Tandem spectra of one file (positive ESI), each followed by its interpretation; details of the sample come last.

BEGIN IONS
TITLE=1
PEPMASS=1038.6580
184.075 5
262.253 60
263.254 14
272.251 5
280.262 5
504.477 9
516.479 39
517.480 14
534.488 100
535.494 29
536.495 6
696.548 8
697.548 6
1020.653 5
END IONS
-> C52H96NO19+; most likely C52H95NO19 as [M+H]+. No structure assigned. Much of the strong signal is not assigned to this ion. tR 9.3 min.

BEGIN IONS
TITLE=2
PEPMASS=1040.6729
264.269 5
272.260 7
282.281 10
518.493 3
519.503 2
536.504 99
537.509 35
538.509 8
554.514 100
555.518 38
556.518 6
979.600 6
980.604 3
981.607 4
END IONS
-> Tentative composition C52H98NO19+. Much of the strong signal is not assigned to this ion. tR 9.5 min.

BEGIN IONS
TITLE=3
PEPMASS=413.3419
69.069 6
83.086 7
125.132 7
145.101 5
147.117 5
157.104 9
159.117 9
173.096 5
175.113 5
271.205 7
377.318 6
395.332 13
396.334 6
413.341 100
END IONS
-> C28H45O2+; most likely C28H44O2 as [M+H]+. No structure assigned. Class: Steroids and steroid derivatives. tR 9.5 min.
Assigned peaks: 69.069 C5H9+; 83.086 C6H11+; 125.132 C9H17+; 145.101 C11H13+; 147.117 C11H15+; 159.117 C12H15+; 173.096 C12H13O+; 271.205 C19H27O+; 395.332 C28H43O+ (H2O lost); 413.341 C28H45O2+ (precursor)
Candidates for C28H44O2 [M+H]+, with the chance of each: 1alpha-hydroxyvitamin D2, C=C1C(=CC=C2CCCC3(C)C2CCC3C(C)C=CC(C)C(C)C)CC(O)CC1O: 0.41; 25-hydroxyvitamin D2, C=C1CCC(O)CC1=CC=C1CCCC2(C)C1CCC2C(C)C=CC(C)C(C)(C)O: 0.06; CC(C)C(C)C=CC(C)C1CC(=O)C2=C3CCC4CC(O)CCC4(C)C3CCC21C: 0.06; 3b-Hydroxy-ergosta-5,22-dien-7-one, CC(C)C(C)C=CC(C)C1CCC2C3C(=O)C=C4CC(O)CCC4(C)C3CCC12C: 0.05; C=C(CCC(C)C1C(=O)CC2C3CC=C4CC(O)CCC4(C)C3CCC21C)C(C)C: 0.04; not listed: 0.38

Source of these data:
Source given for the study: food metagenome
Acquired on: maXis
Preparation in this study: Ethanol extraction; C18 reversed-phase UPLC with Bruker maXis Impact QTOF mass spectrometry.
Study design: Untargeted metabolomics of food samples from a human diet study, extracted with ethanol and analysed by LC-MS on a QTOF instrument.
Method: C18 RP-UPLC, Bruker maXis Impact QTOF
Extract: ethanol
Material: food
Title: ONR - Human Diet - QTOF
Keywords: food
